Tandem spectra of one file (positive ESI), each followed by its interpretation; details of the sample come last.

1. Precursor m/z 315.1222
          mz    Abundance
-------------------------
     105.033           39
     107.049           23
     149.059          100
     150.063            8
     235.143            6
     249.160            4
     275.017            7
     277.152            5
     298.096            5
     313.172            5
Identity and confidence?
Tentatively Diethylene glycol dibenzoate, O=C(OCCOCCOC(=O)c1ccccc1)c1ccccc1 (C18H18O5, [M+H]+). Observed at 3.2 min.
Candidates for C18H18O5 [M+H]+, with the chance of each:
- Diethylene glycol dibenzoate, O=C(OCCOCCOC(=O)c1ccccc1)c1ccccc1 (0.66)
- not listed (0.34)
Assigned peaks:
- 105.033 = C7H5O+
- 107.049 = C7H7O+
- 149.059 = C9H9O2+

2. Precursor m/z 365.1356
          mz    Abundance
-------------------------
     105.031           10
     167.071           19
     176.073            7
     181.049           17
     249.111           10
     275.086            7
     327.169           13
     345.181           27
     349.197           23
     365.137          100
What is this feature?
Best ion formula, uncertain: C20H22NaO5+. This scan alone may not settle the call. Observed at 3.2 min.

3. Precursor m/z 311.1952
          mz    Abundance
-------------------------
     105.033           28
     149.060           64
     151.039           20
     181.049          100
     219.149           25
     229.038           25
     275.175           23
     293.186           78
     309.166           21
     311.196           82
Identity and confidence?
Best ion formula, uncertain: C16H27N2O4+. This scan alone may not settle the call. Observed at 3.2 min.
Assigned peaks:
- 105.033 = C7H5O+
- 149.060 = C9H9O2+
- 151.039 = C8H7O3+
- 181.049 = C9H9O4+
- 219.149 = C13H19N2O+
- 275.175 = C16H23N2O2+
- 293.186 = C16H25N2O3+
- 311.196 = precursor

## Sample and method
Organism or sample type: Homo sapiens
Acquired on: impact
Method: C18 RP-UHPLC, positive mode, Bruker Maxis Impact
Material: Urine
Dataset: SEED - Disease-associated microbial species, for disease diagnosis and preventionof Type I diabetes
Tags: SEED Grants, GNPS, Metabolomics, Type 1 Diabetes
